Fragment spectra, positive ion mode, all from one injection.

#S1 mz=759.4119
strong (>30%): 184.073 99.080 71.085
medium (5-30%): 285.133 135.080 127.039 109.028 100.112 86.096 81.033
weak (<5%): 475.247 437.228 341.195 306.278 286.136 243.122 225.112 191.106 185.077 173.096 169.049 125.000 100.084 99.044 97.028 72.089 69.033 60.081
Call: By mass alone: 135.080 C9H11O+, 127.039 C6H7O3+, 109.028 C6H5O2+, 100.112 C6H14N+, 99.080 C6H11O+, 86.096 C5H12N+, 81.033 C5H5O+, 71.085 C5H11+. No formula scored well. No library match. Elutes at 7.7 min.

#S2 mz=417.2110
strong (>30%): 97.065 [C6H9O+]
medium (5-30%): 399.272 398.268 200.091 187.060 [C8H11O5+] 156.102 143.081 134.096 127.039 [C6H7O3+] 109.028 [C6H5O2+] 99.080 [C6H11O+] 97.028 [C5H5O2+] 81.033 [C5H5O+] 71.085 [C5H11+] 69.070 [C5H9+] 58.065 55.018 [C3H3O+]
weak (<5%): 304.165 301.129 285.132 201.095 168.101 161.132 115.087 115.075 [C6H11O2+] 98.068 85.028 [C4H5O2+] 69.034
Call: Ion formula probably C20H33O9+. (p = 0.81). Elutes at 7.8 min.

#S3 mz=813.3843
strong (>30%): 813.385 [C38H62NaO17+ (precursor)] 99.080 [C6H11O+] 71.085 [C5H11+]
medium (5-30%): 753.363 697.301 [C32H50NaO15+] 127.039 [C6H7O3+] 109.028 [C6H5O2+] 97.028 [C5H5O2+] 81.033 [C5H5O+] 71.049 [C4H7O+]
weak (<5%): 754.366 725.329 698.307 637.281 539.209 441.210 413.177 395.166 325.125 307.115 285.132 184.073 149.020 100.084 99.044 85.028 72.089 69.033
Call: C38H62NaO17+; most likely C38H62O17 as [M+Na]+. No structure assigned. (p = 0.78). Elutes at 7.8 min.

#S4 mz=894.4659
strong (>30%): 296.065 127.039 [C6H7O3+] 109.028 [C6H5O2+] 99.080 [C6H11O+] 71.085 [C5H11+]
medium (5-30%): 459.175 [C35H23O+] 285.132 [C14H21O6+] 169.049 [C8H9O4+] 139.039 [C7H7O3+] 97.065 [C6H9O+] 97.028 [C5H5O2+] 81.033 [C5H5O+]
weak (<5%): 621.279 297.072 267.122 243.122 225.111 211.059 187.060 170.052 128.042 117.091 115.075 110.031 100.083 69.070
Call: Ion formula probably C42H72NO19+. (p = 0.55). Elutes at 7.8 min.

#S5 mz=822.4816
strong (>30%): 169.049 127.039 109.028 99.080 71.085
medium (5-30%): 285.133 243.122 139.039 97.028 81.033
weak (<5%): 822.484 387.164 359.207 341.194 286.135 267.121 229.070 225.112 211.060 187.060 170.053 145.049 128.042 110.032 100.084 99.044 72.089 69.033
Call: By mass alone: 169.049 C8H9O4+, 139.039 C7H7O3+, 127.039 C6H7O3+, 109.028 C6H5O2+, 99.080 C6H11O+, 97.028 C5H5O2+, 81.033 C5H5O+, 71.085 C5H11+. No formula scored well. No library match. Elutes at 7.7 min.

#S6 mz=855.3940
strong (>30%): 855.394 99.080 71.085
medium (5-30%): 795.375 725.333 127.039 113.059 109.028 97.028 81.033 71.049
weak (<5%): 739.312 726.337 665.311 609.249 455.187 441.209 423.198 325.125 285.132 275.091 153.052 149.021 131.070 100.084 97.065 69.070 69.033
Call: Precursor loses C2H4O2 to 795.375. By mass alone: 127.039 C6H7O3+, 113.059 C6H9O2+, 109.028 C6H5O2+, 99.080 C6H11O+, 97.065 C6H9O+, 97.028 C5H5O2+, 81.033 C5H5O+, 71.085 C5H11+, 71.049 C4H7O+, 69.033 C4H5O+. No formula scored well. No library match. Elutes at 7.9 min.

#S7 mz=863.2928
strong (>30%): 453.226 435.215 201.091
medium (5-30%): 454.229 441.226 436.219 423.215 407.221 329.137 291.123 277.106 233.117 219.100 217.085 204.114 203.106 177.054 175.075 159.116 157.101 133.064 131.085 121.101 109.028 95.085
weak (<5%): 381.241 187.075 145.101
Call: By mass alone: 159.116 C12H15+, 157.101 C12H13+, 131.085 C10H11+, 109.028 C6H5O2+, 95.085 C7H11+. No formula scored well. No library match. Elutes at 7.9 min.

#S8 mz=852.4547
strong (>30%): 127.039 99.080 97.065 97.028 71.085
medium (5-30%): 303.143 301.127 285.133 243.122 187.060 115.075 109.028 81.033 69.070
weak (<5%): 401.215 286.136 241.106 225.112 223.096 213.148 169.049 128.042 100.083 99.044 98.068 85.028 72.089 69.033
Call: By mass alone: 127.039 C6H7O3+, 115.075 C6H11O2+, 109.028 C6H5O2+, 99.080 C6H11O+, 97.065 C6H9O+, 97.028 C5H5O2+, 81.033 C5H5O+, 71.085 C5H11+, 69.070 C5H9+. No formula scored well. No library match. Elutes at 7.8 min.

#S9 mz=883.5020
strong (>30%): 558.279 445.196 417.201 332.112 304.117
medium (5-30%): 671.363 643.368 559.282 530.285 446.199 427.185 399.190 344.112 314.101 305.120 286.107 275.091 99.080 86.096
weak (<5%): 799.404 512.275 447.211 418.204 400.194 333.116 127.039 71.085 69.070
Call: By mass alone: 99.080 C6H11O+, 86.096 C5H12N+. Commonly read as 86.096 (leucine or isoleucine immonium), though other structures fit. No formula scored well. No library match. Elutes at 7.7 min.

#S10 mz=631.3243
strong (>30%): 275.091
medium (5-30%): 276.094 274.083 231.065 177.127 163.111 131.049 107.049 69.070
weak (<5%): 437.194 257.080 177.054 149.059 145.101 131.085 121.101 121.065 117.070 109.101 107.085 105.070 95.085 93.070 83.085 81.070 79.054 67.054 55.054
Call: Candidate ion formulas, none certain: C38H47O8+, score 0.53; C30H51N2O10S+, score 0.36. Top candidate: [M+H]+ of C38H46O8. Under C38H47O8+: main product ions: 437.194 C26H29O6+, 275.091 C15H15O5+, 231.065 C13H11O4+, 177.127 C12H17O+, 163.111 C11H15O+, 131.049 C9H7O+, 121.065 C8H9O+, 107.049 C7H7O+, 69.070 C5H9+, 55.054 C4H7+. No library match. Elutes at 7.6 min.

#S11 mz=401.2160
strong (>30%): 127.039 [C6H7O3+] 99.080 [C6H11O+] 71.085 [C5H11+]
medium (5-30%): 285.133 [C14H21O6+] 202.167 201.163 [C15H21+] 196.097 178.086 145.101 [C11H13+] 109.028 [C6H5O2+] 107.085 [C8H11+] 105.070 [C8H9+] 84.044 81.070 [C6H9+] 81.033 [C5H5O+]
weak (<5%): 382.236 188.055 169.049 159.117 [C12H15+] 152.070 152.034 126.055 119.085 100.084 95.085 93.070 79.054 72.089
Call: C20H33O8+; most likely C20H32O8 as [M+H]+. No structure assigned. (p = 0.74). Elutes at 7.7 min.

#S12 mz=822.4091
strong (>30%): 127.039 [C6H7O3+] 109.028 [C6H5O2+] 99.080 [C6H11O+]
medium (5-30%): 285.133 [C14H21O6+] 229.070 [C10H13O6+] 169.049 [C8H9O4+] 139.039 [C7H7O3+] 97.028 [C5H5O2+] 81.033 [C5H5O+] 71.085 [C5H11+]
weak (<5%): 443.225 267.122 225.112 211.060 187.060 128.042 110.031 100.084
Call: C38H64NO18+; most likely C38H60O18 as [M+NH4]+. No structure assigned. (p = 0.88). Elutes at 7.9 min.

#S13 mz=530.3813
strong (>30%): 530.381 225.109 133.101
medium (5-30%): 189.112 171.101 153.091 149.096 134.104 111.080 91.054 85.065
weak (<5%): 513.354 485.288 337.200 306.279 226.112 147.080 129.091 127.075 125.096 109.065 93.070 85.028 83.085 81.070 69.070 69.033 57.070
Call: By mass alone: 171.101 C9H15O3+, 149.096 C10H13O+, 133.101 C10H13+, 111.080 C7H11O+, 91.054 C7H7+, 85.065 C5H9O+. No formula scored well. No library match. Elutes at 7.6 min.

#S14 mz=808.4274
strong (>30%): 127.039 [C6H7O3+] 109.028 [C6H5O2+] 99.080 [C6H11O+] 71.085 [C5H11+]
medium (5-30%): 285.133 [C14H21O6+] 257.101 [C12H17O6+] 243.122 [C12H19O5+] 187.060 [C8H11O5+] 184.073 169.049 [C8H9O4+] 103.039 [C4H7O3+] 97.028 [C5H5O2+] 81.033 [C5H5O+] 71.049 [C4H7O+]
weak (<5%): 401.216 373.185 341.195 313.164 286.136 225.112 [C12H17O4+] 215.091 145.049 139.039 128.042 110.032 100.084 99.044 69.033
Call: C38H66NO17+; most likely C38H62O17 as [M+NH4]+. No structure assigned. (p = 0.78). Elutes at 7.7 min.

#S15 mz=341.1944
strong (>30%): 99.080 [C6H11O+] 71.085 [C5H11+]
medium (5-30%): 341.195 [C18H29O6+ (precursor)] 127.039 [C6H7O3+] 109.028 [C6H5O2+] 81.033 [C5H5O+]
weak (<5%): 298.274 243.122 145.049 105.070 100.083 99.044 97.101 81.070 72.089 69.070 60.045 53.002
Call: Ion formula probably C18H29O6+. Another ion of the same compound would help confirm this. (p = 0.66). Elutes at 7.7 min.

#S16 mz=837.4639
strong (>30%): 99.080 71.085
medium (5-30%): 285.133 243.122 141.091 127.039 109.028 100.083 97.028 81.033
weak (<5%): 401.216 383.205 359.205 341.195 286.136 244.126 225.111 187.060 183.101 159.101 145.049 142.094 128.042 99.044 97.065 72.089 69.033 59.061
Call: By mass alone: 141.091 C8H13O2+, 127.039 C6H7O3+, 109.028 C6H5O2+, 99.080 C6H11O+, 97.028 C5H5O2+, 81.033 C5H5O+, 71.085 C5H11+. No formula scored well. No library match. Elutes at 7.8 min.

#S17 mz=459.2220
strong (>30%): 127.039 [C6H7O3+] 109.028 [C6H5O2+]
medium (5-30%): 306.279 237.039 [C11H9O6+] 169.049 [C8H9O4+] 139.039 [C7H7O3+] 99.080 [C6H11O+] 97.065 [C6H9O+] 97.028 [C5H5O2+] 81.033 [C5H5O+] 71.085 [C5H11+] 69.070 [C5H9+]
weak (<5%): 423.180 329.138 296.065 221.043 219.028 149.132 135.116 121.101 110.032 109.101 [C8H13+] 107.085 95.085 [C7H11+] 93.070 83.085 81.070 55.018
Call: C22H35O10+; most likely C22H34O10 as [M+H]+. No structure assigned. (p = 0.81). Elutes at 7.8 min.

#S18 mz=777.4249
strong (>30%): 99.080 [C6H11O+] 71.085 [C5H11+]
medium (5-30%): 341.195 [C18H29O6+] 285.133 [C14H21O6+] 243.122 [C12H19O5+] 184.073 135.080 [C9H11O+] 127.039 [C6H7O3+] 109.028 [C6H5O2+] 97.028 [C5H5O2+] 81.033 [C5H5O+]
weak (<5%): 359.206 325.179 225.112 209.117 183.101 173.096 159.102 145.049 107.049 100.112 100.084 99.044 95.085 85.028 81.070 69.033 67.054
Call: Ion formula probably C38H65O16+. Another ion of the same compound would help confirm this. (p = 0.64). Elutes at 7.7 min.

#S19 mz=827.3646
strong (>30%): 827.364 [C38H60NaO18+ (precursor)] 127.039 [C6H7O3+] 109.028 [C6H5O2+] 99.080 [C6H11O+]
medium (5-30%): 767.342 [C36H56NaO16+] 711.280 [C32H48NaO16+] 608.253 169.049 [C8H9O4+] 97.028 [C5H5O2+] 81.033 [C5H5O+] 71.085 [C5H11+]
weak (<5%): 768.348 712.280 707.318 651.261 [C30H44NaO14+] 649.278 609.254 553.185 483.221 367.136 [C16H24NaO8+] 307.115 275.091 251.052 184.073 139.039 [C7H7O3+] 110.032 99.044 85.028
Call: C38H60NaO18+; most likely C38H60O18 as [M+Na]+. No structure assigned. (p = 0.84). Elutes at 7.9 min.

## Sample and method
Organism: Alternaria
Acquired on: Q Exactive
Extract: ethyl acetate
Material: fungal culture extract
Time: 3 weeks
Method: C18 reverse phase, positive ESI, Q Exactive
Title: Chemical and Genetic Fungal Diversity
Keywords: LCMS, ALTERNARIA
Accession: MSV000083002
